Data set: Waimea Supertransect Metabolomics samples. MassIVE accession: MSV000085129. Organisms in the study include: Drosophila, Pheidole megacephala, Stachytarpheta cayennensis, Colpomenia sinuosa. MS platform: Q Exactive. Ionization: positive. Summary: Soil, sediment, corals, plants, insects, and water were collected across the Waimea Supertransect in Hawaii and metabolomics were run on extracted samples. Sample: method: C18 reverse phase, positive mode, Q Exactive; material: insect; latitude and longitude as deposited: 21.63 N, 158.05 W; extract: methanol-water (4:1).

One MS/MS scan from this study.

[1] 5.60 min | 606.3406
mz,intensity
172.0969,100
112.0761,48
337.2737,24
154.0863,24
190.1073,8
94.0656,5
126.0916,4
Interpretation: Low-mass fragments fit 112.0761 C6H10NO+. Ranked ion formulas (unconfirmed): C34H49NNaO7+ (87% of fragment height). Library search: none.
